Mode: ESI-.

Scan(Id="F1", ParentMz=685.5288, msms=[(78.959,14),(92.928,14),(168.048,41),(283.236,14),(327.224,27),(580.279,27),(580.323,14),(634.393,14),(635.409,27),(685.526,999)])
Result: Best ion formula, uncertain: C38H74N2O6P-. Retention time: 161 s.

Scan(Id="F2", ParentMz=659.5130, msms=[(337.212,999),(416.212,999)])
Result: Best ion formula, uncertain: C36H72N2O6P-. This scan alone may not settle the call. Retention time: 162 s.

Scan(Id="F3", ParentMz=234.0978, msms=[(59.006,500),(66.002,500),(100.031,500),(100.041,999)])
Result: Best ion formula, uncertain: C9H16NO6-. This scan alone may not settle the call. (p = 0.81). Retention time: 161 s.
Chance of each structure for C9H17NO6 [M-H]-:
- Methyl 2-acetamido-2-deoxy-glucopyranoside, COC1OC(CO)C(O)C(O)C1NC(C)=O 12%
- CC(=O)NC1C(O)OC(CCO)C(O)C1O 8%
- COC1C(O)C(CO)OC(O)C1NC(C)=O 6%
- COCC1OC(O)C(NC(C)=O)C(O)C1O 5%
- COC(C(O)CO)C(O)C(C=O)NC(C)=O 3%
- not listed 66%

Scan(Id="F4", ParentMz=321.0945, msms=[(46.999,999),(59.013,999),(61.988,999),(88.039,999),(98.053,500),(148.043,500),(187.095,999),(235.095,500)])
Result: Precursor loses C3H2O3 to 235.095. Fragment formulas: 235.095 C8H15N2O6-, 59.013 C2H3O2-. Best ion formula, uncertain: C11H17N2O9-. Retention time: 159 s.

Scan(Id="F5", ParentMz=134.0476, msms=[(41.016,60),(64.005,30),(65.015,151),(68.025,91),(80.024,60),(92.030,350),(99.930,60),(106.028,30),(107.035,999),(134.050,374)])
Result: Ion formula C5H4N5-; adduct and structure open. This scan alone may not settle the call. Some main peaks are unassigned, so the spectrum may be mixed. Retention time: 163 s.

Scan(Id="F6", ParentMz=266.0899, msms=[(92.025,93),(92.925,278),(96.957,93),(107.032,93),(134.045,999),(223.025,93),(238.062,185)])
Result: Tentatively Adenosine, Nc1ncnc2c1ncn2C1OC(CO)C(O)C1O or a related isomer (C10H13N5O4, [M-H]-). This scan alone may not settle the call. (p = 0.65). Retention time: 162 s.
Chance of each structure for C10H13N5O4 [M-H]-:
- Adenosine, Nc1ncnc2c1ncn2C1OC(CO)C(O)C1O 31%
- 2-(hydroxymethyl)-5-(2-imino-1H-purin-9-yl)oxolane-3,4-diol, N=c1nc2c(c[nH]1)ncn2C1OC(CO)C(O)C1O 3%
- not listed 66%

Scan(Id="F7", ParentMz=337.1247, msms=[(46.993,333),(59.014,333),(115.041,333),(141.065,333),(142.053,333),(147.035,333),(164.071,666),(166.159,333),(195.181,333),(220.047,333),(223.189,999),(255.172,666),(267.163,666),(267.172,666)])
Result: Best ion formula, uncertain: C16H21N2O4S-. This scan alone may not settle the call. Some main peaks are unassigned, so the spectrum may be mixed. Retention time: 162 s.

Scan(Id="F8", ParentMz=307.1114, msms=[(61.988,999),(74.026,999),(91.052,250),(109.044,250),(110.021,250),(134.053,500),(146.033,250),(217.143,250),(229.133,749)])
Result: Best ion formula, uncertain: C15H19N2O3S-. This scan alone may not settle the call. (p = 0.89). Retention time: 162 s.

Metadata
Organism: Homo sapiens
Mass spectrometer: ABI Sciex 6600 TripleTOF
Genotype: wild type
Material: Cultured cells
Strain: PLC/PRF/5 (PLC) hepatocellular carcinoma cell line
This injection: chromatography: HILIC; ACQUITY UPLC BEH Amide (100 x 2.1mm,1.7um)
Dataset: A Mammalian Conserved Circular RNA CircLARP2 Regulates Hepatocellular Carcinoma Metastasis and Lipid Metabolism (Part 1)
